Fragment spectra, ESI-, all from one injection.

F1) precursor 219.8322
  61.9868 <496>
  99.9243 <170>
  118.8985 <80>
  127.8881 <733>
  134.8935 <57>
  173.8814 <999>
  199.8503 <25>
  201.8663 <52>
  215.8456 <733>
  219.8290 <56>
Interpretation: Reads as inorganic or metal-containing ion. The spectrum may be mixed. tR 989 s. CE 40.

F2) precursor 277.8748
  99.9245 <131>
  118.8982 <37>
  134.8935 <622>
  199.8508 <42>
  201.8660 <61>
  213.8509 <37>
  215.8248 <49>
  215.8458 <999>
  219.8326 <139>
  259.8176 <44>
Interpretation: Reads as inorganic or metal-containing ion. tR 989 s. CE 40.

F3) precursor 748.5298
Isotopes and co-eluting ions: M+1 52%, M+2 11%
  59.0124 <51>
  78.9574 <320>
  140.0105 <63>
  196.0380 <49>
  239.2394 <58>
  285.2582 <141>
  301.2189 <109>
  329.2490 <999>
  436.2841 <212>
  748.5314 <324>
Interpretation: Ion formula probably C43H75NO7P-. The call may need more than this one scan. tR 581 s. CE 40.
Fragment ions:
- 196.0380: C5H11NO5P-
- 285.2582: C21H33-
- 329.2490: C22H33O2-
- 436.2841: C21H43NO6P-
- 748.5314: C43H75NO7P- precursor

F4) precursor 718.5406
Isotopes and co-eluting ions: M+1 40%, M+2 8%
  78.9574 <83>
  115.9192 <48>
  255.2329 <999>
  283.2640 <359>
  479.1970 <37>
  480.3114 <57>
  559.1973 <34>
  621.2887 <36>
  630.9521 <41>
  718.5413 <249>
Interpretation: Candidate ion formulas, none certain: C39H77NO8P- (score 0.86, explains 42%). Under C39H77NO8P-: fragment formulas: 283.2640 C18H35O2-, 255.2329 C16H31O2-. tR 770 s. CE 40.

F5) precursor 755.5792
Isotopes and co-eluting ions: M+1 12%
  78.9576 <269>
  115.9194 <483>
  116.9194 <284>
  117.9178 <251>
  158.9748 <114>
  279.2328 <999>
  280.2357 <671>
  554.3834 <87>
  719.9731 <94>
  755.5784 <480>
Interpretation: Ion formula C43H81NO7P-; adduct and structure open. The selected precursor is its M+1 isotope peak. tR 818 s. CE 40.

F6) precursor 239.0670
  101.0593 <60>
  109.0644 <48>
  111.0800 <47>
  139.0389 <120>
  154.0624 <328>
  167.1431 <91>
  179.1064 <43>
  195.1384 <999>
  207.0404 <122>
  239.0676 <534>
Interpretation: Unassigned. The spectrum may be mixed. tR 44 s. CE 40.

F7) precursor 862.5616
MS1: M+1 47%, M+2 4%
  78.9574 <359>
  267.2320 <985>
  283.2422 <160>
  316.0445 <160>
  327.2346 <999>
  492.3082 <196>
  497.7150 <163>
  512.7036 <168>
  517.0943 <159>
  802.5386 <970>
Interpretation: Ion formula C48H81NO10P-; adduct and structure open. tR 362 s. CE 40.
Fragment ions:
- 267.2320: C17H31O2-
- 283.2422: C21H31-
- 492.3082: C24H47NO7P-
- 802.5386: C46H77NO8P- (loss of C2H4O2)

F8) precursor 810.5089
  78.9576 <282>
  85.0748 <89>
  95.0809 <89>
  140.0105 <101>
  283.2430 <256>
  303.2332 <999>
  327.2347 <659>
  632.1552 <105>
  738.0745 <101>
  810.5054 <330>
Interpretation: Ion formula probably C47H73NO8P-. This ion alone may not settle the call. tR 323 s. CE 40.
Fragment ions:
- 140.0105: C6H4O4-•
- 283.2430: C21H31-
- 303.2332: C20H31O2-
- 810.5054: C47H73NO8P- precursor

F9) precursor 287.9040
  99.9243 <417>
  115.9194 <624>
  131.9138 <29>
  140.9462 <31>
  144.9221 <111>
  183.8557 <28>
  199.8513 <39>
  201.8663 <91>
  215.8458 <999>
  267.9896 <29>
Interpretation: Reads as inorganic or metal-containing ion. tR 711 s. CE 40.

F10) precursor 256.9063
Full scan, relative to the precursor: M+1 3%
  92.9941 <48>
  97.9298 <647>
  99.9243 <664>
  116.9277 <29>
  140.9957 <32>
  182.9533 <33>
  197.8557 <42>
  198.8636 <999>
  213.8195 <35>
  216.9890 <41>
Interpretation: Reads as inorganic or metal-containing ion. tR 1150 s. CE 40.

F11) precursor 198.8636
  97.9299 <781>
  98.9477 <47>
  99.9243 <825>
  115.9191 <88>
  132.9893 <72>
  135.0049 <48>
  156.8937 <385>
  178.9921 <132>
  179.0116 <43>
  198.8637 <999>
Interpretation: Reads as inorganic or metal-containing ion. tR 617 s. CE 40.

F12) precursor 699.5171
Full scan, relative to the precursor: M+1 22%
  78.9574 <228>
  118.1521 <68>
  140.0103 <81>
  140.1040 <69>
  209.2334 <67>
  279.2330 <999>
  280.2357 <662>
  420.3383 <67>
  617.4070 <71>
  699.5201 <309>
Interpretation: Likely the lipid PE O-34:3 (C39H74NO7P, [M-H]-). The selected precursor is its M+1 isotope peak. tR 550 s. CE 40.

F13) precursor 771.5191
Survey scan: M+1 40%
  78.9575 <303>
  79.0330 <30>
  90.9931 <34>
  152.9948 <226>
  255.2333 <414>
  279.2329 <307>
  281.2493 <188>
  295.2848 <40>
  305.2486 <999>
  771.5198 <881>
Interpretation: [M-H]- of PE O-40:9, C45H74NO7P. The selected precursor is its M+1 isotope peak. tR 379 s. CE 40.

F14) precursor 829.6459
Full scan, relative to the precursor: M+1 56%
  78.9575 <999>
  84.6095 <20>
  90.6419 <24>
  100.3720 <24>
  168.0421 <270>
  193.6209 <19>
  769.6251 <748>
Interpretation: Ion formula C46H90N2O8P-; adduct and structure open. tR 768 s. CE 40.

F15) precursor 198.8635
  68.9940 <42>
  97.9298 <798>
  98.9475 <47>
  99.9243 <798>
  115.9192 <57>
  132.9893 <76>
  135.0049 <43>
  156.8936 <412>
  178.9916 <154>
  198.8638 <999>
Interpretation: Reads as inorganic or metal-containing ion. tR 497 s. CE 40.

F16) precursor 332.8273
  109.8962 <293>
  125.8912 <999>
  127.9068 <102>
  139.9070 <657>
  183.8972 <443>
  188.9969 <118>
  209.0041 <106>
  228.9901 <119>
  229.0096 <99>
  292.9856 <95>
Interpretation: Reads as inorganic or metal-containing ion. tR 375 s. CE 40.

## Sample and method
Source: Mus musculus
Mass spectrometer: Thermo Q Exactive Plus Orbitrap
Preparation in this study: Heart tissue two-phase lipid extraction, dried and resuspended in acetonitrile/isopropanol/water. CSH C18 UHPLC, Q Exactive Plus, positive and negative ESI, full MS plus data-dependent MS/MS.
This injection: material: heart; treatment: transverse aortic constriction; genotype: Fgf21 floxed control (wild type); method: negative ion mode, reversed phase C18; time: 3 days post-surgery
Dataset: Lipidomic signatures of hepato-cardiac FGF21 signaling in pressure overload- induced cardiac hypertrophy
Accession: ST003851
